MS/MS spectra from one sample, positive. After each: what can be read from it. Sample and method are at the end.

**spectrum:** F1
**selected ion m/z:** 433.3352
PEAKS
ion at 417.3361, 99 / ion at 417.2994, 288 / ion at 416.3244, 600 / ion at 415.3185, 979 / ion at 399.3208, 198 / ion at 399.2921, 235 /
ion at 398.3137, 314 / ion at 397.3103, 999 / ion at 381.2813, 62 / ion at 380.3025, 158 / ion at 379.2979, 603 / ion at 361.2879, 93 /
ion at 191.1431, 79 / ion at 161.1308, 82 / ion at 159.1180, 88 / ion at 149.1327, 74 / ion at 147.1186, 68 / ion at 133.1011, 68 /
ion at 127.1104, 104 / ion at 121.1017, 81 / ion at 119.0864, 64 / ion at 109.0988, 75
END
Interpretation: Ion formula probably C27H45O4+. A better scan would help confirm this. tR 477 s.

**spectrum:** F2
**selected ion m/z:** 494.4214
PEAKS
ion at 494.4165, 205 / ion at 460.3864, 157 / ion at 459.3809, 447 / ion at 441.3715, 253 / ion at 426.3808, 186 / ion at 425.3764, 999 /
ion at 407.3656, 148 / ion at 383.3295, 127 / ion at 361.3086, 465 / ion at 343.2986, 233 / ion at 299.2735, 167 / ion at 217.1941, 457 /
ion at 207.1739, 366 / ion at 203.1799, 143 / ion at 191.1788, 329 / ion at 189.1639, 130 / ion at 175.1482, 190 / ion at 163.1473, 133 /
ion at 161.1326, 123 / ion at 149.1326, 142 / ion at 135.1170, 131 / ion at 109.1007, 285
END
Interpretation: No formula scored well. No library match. tR 479 s.

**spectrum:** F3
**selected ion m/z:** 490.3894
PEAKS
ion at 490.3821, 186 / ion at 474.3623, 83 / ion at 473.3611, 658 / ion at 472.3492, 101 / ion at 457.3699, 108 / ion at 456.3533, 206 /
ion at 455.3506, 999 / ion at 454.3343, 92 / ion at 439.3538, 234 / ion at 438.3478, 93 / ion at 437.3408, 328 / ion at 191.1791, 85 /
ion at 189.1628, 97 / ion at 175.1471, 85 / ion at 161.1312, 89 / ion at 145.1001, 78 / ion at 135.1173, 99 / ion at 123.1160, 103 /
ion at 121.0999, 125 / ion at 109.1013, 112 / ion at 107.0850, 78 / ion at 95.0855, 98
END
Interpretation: Ion formula C30H52NO4+; adduct and structure open. A better scan would help confirm this. tR 481 s.

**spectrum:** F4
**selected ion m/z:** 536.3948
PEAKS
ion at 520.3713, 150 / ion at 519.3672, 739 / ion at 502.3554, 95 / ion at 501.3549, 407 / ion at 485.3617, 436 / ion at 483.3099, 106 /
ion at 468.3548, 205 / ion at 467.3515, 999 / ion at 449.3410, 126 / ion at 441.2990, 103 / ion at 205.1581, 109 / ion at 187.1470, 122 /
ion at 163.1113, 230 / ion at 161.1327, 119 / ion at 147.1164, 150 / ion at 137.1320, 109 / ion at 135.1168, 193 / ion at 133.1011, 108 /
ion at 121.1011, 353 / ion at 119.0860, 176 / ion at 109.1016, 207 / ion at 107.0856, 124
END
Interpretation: Neutral losses: NH3 to 519.3672. Fragment formulas: 519.3672 C31H51O6+, 163.1113 C11H15O+, 137.1320 C10H17+, 119.0860 C9H11+, 109.1016 C8H13+, 107.0856 C8H11+. Ion formula probably C31H54NO6+. tR 482 s.

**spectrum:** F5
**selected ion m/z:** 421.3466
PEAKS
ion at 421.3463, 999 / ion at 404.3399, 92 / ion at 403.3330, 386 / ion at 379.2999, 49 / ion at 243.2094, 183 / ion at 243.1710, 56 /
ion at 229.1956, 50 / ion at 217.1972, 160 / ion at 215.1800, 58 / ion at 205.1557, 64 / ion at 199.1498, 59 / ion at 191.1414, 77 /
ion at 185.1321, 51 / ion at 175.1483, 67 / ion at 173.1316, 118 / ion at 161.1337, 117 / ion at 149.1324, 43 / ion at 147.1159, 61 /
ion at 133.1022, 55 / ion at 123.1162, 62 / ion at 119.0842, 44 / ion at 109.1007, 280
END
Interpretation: Neutral losses: C3H6 to 379.2999. Ion formula probably C30H45O+. May be an in-source fragment. tR 483 s.

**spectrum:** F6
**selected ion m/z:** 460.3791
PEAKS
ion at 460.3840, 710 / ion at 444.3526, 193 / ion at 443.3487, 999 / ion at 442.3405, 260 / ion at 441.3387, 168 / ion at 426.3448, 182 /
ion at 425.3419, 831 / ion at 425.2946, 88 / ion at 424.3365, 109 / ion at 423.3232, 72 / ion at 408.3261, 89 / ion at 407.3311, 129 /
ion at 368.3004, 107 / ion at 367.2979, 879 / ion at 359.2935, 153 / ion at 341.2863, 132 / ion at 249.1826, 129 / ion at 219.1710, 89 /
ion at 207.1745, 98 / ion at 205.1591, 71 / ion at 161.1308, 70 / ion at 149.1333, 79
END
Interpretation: Neutral losses: H2O + NH3 to 425.3419. No formula scored well. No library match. tR 483 s.

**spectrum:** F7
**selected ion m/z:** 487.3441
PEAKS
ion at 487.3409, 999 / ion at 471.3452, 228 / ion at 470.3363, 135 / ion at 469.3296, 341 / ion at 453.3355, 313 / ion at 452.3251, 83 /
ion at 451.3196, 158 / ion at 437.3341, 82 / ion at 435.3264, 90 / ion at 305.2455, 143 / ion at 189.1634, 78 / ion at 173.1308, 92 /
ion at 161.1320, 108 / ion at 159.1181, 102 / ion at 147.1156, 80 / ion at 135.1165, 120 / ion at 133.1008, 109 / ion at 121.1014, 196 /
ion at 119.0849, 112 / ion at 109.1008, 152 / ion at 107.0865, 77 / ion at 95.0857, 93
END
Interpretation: Peaks explained: 451.3196 C30H43O3+, 109.1008 C8H13+. Ion formula C30H47O5+; adduct and structure open. tR 487 s.

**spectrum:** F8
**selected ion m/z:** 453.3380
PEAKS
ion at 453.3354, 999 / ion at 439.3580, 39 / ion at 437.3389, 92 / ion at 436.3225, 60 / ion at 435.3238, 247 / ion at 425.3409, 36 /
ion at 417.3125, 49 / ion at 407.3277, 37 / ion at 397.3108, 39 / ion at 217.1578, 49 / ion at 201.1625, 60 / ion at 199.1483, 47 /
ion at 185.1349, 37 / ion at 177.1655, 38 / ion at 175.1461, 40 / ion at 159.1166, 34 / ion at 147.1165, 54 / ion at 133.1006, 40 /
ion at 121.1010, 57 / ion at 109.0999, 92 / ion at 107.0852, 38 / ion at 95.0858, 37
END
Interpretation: Ion formula C30H45O3+; adduct and structure open. A better scan would help confirm this. tR 488 s.

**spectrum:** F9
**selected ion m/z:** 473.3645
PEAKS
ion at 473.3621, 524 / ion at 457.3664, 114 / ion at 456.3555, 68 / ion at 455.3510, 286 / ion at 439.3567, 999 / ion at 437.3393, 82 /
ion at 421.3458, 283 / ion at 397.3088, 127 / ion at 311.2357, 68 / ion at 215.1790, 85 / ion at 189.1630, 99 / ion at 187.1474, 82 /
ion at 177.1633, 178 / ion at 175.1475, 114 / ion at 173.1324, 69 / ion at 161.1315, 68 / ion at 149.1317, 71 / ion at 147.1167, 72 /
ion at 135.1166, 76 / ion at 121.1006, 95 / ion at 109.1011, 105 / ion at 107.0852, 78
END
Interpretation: Fragments: 455.3510 C30H47O3+, 215.1790 C16H23+, 177.1633 C13H21+, 109.1011 C8H13+. Ion formula C30H49O4+; adduct and structure open. tR 489 s.

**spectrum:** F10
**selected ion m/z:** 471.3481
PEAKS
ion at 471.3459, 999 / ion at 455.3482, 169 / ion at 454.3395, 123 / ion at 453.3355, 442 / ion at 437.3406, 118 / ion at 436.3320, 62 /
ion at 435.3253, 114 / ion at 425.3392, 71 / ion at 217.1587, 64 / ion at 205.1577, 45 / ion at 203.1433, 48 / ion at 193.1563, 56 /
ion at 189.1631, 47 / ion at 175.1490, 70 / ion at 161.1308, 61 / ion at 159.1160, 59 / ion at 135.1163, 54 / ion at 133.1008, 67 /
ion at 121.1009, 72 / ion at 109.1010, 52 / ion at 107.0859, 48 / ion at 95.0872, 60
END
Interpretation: Ion C30H47O4+, likely [M+H]+ of C30H46O4; structure open. tR 490 s.

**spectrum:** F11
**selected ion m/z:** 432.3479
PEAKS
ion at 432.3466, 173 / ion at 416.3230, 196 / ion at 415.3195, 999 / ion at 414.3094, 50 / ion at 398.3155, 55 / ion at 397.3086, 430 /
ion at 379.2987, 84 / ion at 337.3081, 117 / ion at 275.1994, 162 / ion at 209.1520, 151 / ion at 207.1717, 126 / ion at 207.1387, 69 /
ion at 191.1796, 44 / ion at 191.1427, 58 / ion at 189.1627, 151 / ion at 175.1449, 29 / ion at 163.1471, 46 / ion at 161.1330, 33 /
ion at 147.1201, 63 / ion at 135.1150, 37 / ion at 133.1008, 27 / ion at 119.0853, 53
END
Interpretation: Ion formula C27H46NO3+; adduct and structure open. A better scan would help confirm this. tR 492 s.

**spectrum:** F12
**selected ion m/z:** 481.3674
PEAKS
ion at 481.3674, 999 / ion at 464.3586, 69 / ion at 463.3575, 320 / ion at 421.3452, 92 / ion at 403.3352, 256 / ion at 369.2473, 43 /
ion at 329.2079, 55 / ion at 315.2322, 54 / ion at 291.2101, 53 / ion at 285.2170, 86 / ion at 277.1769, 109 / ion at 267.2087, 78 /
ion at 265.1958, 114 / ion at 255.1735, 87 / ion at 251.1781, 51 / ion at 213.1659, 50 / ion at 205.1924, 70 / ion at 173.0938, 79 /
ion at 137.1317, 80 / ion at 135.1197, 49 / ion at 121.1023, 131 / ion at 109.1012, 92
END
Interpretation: Neutral losses: H2O to 463.3575, C2H4O2 to 421.3452. Ion formula probably C32H49O3+. May be an in-source fragment. tR 493 s.

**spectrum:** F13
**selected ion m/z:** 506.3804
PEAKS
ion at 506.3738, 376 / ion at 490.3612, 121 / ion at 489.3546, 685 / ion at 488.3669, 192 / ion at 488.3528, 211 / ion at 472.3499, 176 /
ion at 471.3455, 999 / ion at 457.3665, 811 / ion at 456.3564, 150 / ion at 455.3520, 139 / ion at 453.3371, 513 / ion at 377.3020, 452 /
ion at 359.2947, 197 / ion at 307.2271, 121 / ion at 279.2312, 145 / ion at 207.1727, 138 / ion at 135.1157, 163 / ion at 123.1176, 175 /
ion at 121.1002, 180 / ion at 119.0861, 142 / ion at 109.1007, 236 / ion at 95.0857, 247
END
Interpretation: Neutral losses: NH3 to 489.3546, H2O + NH3 to 471.3455. Assigned ions: 453.3371 C30H45O3+, 359.2947 C24H39O2+, 109.1007 C8H13+, 95.0857 C7H11+. Ion C30H52NO5+, likely [M+NH4]+ of C30H48O5; structure open. tR 497 s.

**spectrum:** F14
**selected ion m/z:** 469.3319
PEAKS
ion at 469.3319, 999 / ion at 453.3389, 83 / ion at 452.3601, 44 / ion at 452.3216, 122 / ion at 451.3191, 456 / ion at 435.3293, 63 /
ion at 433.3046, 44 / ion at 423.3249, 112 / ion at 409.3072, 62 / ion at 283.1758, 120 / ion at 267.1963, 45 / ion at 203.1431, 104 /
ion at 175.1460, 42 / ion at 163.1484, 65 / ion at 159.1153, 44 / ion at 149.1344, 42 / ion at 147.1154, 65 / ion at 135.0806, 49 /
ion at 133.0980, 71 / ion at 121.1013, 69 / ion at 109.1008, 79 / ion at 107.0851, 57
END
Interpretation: Peaks explained: 423.3249 C29H43O2+, 203.1431 C14H19O+. Ion formula C30H45O4+; adduct and structure open. tR 502 s.

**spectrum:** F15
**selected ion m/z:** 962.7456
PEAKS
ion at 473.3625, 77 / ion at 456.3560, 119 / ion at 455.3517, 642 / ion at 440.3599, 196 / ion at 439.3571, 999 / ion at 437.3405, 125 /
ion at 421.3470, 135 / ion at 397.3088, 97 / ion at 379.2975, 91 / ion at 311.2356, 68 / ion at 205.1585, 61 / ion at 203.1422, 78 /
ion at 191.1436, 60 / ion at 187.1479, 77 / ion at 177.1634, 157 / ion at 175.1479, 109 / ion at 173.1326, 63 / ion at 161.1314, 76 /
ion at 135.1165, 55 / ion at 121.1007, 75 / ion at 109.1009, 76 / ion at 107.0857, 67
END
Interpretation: Small ions: 173.1326 C13H17+, 109.1009 C8H13+, 107.0857 C8H11+. No formula scored well. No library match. tR 503 s.

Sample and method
Source given for the study: eudicotyledons
Mass spectrometer: Maxis II q-TOF
Preparation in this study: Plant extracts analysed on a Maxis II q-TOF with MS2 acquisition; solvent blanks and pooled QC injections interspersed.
Project: Various plant parts
Tags: Euphorbia, LC-MS
